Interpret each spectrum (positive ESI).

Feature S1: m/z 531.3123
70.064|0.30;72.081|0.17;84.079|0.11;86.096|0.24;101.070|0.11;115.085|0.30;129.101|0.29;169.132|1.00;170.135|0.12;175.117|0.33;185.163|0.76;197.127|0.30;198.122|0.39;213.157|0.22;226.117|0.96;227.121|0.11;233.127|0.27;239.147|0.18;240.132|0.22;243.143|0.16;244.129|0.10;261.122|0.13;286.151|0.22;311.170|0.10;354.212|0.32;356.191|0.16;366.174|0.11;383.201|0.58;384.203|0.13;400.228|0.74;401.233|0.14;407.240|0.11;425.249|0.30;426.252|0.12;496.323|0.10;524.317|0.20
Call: Small ions: 115.085 C5H11N2O+, 101.070 C4H9N2O+, 86.096 C5H12N+, 84.079 C5H10N+, 72.081 C4H10N+, 70.064 C4H8N+. Retention 189 s.

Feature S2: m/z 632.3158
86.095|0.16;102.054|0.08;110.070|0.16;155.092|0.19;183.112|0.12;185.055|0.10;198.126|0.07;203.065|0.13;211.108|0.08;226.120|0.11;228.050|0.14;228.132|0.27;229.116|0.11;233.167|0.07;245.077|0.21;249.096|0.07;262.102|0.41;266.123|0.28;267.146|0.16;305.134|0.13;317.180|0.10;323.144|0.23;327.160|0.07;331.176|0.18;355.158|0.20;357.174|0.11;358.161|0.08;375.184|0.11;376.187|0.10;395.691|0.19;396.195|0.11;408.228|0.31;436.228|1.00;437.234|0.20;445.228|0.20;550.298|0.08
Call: Ion C27H46N5O12+, likely [M+H]+ of C27H45N5O12; structure open. A better scan would help confirm this. Confidence 0.82. Retention 190 s.
Peaks: 408.228 = C24H30N3O3+ | 396.195 = C15H30N3O9+ | 358.161 = C15H24N3O7+ | 317.180 = C13H25N4O5+ | 305.134 = C12H21N2O7+ | 262.102 = C9H16N3O6+ | 245.077 = C9H13N2O6+ | 228.132 = C10H18N3O3+ | 211.108 = C10H15N2O3+ | 203.065 = C7H11N2O5+ | 198.126 = C14H16N+ | 185.055 = C7H9N2O4+ | 183.112 = C9H15N2O2+ | 155.092 = C6H11N4O+ | 110.070 = C5H8N3+ | 102.054 = C4H8NO2+

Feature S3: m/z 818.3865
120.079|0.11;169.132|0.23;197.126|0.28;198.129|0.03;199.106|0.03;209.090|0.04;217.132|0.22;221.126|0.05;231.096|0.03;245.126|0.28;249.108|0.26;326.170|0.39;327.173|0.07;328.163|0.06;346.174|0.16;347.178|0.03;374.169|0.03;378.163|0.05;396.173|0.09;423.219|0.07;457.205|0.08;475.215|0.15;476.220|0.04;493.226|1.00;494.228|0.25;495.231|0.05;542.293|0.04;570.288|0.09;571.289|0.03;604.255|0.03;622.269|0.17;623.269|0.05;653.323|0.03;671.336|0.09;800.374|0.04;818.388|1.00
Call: Ion C38H56N7O13+, likely [M+H]+ of C38H55N7O13; structure open. Confidence 0.87. Retention 191 s.
Chance of each structure for C38H55N7O13 [M+H]+: CC(C)C(NC(=O)C1CCCN1)C(=O)NC(CCC(=O)O)C(=O)N1CCCC1C(=O)NC(Cc1ccccc1)C(=O)NC(C(=O)NC(CCC(=O)O)C(=O)O)C(C)O (in silico), p=0.19 | none of these, p=0.81
Peaks: 818.388 = C38H56N7O13+ (precursor) | 328.163 = C18H22N3O3+ | 245.126 = C14H17N2O2+ | 221.126 = C12H17N2O2+ | 217.132 = C13H17N2O+ | 197.126 = C10H17N2O2+ | 169.132 = C9H17N2O+

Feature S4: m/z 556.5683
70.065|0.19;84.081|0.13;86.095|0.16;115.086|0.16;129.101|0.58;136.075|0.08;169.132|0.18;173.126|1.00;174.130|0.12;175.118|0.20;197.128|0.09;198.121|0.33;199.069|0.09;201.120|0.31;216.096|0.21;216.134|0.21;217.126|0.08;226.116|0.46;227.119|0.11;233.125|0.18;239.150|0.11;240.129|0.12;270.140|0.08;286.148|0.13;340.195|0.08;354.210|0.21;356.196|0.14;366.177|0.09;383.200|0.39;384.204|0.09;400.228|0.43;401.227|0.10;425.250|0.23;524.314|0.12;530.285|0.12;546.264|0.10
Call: Small ions: 115.086 C5H11N2O+, 86.095 C5H12N+, 84.081 C5H10N+, 70.065 C4H8N+. Retention 195 s.

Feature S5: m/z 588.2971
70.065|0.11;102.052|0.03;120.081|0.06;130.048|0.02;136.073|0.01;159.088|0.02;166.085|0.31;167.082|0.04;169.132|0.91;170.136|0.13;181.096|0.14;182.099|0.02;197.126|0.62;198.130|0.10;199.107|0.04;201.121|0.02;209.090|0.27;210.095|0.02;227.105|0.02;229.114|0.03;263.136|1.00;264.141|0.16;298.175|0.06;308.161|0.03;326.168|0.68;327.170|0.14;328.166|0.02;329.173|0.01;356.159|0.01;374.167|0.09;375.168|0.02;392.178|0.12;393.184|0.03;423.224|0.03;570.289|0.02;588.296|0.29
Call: Small ions: 120.081 C8H10N+, 70.065 C4H8N+. Retention 196 s.

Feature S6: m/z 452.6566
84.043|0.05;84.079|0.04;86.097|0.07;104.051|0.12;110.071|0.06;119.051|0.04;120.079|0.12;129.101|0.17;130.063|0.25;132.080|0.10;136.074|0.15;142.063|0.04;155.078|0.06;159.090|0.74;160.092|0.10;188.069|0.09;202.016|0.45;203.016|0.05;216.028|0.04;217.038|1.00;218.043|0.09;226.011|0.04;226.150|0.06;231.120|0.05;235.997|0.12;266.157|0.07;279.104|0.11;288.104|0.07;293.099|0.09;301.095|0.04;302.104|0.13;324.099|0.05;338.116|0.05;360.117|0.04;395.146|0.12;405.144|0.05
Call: Small ions: 132.080 C9H10N+, 86.097 C5H12N+. Retention 198 s.

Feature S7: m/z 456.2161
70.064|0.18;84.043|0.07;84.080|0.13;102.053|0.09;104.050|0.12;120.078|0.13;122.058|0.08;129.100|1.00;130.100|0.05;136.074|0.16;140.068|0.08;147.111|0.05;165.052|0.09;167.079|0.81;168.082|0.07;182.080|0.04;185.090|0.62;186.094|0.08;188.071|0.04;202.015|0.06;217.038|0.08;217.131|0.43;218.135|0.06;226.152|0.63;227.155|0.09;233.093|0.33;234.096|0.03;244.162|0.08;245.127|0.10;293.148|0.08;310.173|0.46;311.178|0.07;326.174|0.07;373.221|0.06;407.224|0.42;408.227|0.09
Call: Small ions: 104.050 C7H6N+, 102.053 C4H8NO2+, 84.080 C5H10N+, 70.064 C4H8N+. Retention 203 s.

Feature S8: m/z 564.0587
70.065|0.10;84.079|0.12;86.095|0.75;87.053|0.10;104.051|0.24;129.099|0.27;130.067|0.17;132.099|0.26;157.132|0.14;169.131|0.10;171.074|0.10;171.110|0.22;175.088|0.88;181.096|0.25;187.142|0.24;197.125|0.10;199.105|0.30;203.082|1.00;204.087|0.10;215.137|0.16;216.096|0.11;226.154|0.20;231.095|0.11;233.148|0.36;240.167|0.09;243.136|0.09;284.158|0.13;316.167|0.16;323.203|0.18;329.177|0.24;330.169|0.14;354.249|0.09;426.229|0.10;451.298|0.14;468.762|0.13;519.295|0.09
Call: Small ions: 86.095 C5H12N+, 70.065 C4H8N+. Retention 204 s.

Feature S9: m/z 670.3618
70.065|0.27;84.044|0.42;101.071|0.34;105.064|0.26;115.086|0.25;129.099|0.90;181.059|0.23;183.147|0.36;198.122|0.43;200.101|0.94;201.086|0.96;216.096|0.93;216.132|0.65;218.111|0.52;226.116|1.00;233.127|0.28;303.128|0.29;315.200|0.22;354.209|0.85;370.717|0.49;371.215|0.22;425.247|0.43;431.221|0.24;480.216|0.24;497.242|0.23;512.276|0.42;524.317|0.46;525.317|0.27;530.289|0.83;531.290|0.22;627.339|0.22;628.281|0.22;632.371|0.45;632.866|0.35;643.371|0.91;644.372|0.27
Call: Small ions: 115.086 C5H11N2O+, 105.064 C3H9N2O2+, 101.071 C4H9N2O+, 84.044 C4H6NO+, 70.065 C4H8N+. Retention 205 s.

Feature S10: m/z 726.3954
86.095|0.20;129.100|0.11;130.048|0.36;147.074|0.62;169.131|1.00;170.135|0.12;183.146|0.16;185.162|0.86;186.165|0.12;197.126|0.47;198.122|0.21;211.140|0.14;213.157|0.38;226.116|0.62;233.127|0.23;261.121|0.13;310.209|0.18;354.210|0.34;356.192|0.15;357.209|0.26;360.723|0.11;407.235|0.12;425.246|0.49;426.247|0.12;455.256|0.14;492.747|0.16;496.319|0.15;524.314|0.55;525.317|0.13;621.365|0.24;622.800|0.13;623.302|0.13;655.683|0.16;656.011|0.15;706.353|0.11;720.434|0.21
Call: Small ions: 86.095 C5H12N+. Retention 208 s.

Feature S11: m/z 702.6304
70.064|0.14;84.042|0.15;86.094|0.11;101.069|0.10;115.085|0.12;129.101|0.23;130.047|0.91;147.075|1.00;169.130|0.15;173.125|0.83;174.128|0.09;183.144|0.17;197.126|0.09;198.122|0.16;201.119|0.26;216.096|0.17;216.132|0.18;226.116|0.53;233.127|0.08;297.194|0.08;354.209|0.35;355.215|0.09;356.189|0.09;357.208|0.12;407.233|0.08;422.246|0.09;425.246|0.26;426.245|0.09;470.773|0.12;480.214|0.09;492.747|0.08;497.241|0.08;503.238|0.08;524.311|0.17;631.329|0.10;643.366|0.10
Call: Small ions: 147.075 C5H11N2O3+, 115.085 C5H11N2O+, 70.064 C4H8N+. Retention 209 s.

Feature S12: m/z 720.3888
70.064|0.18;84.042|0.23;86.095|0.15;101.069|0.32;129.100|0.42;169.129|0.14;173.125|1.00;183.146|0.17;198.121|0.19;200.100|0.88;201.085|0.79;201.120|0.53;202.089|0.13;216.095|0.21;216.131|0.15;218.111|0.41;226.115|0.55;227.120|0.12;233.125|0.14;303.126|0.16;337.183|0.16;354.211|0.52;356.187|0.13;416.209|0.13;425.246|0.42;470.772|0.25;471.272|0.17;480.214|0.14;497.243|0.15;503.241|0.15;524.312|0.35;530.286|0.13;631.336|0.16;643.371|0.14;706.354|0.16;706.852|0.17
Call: Small ions: 86.095 C5H12N+, 70.064 C4H8N+. Retention 211 s.

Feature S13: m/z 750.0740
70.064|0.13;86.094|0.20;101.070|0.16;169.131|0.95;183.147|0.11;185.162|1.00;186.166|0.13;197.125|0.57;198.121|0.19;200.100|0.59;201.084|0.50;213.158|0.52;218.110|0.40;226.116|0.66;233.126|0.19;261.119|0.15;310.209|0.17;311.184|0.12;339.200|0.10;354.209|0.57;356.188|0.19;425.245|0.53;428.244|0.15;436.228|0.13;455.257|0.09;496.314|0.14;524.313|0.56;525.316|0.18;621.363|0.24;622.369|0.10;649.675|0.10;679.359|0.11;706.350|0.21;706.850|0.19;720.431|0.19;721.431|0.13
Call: Small ions: 101.070 C4H9N2O+, 70.064 C4H8N+. Retention 211 s.

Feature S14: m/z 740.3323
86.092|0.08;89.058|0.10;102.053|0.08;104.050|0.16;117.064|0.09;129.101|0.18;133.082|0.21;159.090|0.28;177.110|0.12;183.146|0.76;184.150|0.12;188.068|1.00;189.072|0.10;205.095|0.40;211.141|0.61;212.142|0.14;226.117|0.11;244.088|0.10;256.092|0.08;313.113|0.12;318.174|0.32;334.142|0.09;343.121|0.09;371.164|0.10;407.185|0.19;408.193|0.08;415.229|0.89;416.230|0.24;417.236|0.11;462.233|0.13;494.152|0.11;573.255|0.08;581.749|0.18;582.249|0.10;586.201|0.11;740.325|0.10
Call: Small ions: 104.050 C7H6N+, 102.053 C4H8NO2+. Retention 216 s.

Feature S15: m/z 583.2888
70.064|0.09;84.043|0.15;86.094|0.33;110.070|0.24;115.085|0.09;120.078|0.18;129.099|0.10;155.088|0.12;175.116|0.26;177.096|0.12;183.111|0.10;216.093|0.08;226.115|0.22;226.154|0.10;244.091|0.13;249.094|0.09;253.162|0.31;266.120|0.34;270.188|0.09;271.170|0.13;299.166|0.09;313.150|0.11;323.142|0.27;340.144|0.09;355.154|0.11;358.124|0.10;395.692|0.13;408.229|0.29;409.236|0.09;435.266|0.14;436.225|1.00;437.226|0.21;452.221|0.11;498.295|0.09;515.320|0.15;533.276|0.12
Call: Small ions: 70.064 C4H8N+. Retention 216 s.

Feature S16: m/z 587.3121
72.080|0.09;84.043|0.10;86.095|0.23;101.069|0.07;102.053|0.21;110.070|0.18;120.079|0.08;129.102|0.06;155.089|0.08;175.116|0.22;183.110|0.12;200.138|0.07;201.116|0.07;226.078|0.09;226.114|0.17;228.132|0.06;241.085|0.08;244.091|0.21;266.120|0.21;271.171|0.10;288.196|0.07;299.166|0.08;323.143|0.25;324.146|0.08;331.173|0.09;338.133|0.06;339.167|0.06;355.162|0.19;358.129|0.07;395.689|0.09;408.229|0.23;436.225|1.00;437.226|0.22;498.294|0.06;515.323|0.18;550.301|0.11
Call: Small ions: 101.069 C4H9N2O+, 86.095 C5H12N+, 72.080 C4H10N+. Retention 218 s.

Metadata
Sample origin: Mus musculus
MS platform: impact
Preparation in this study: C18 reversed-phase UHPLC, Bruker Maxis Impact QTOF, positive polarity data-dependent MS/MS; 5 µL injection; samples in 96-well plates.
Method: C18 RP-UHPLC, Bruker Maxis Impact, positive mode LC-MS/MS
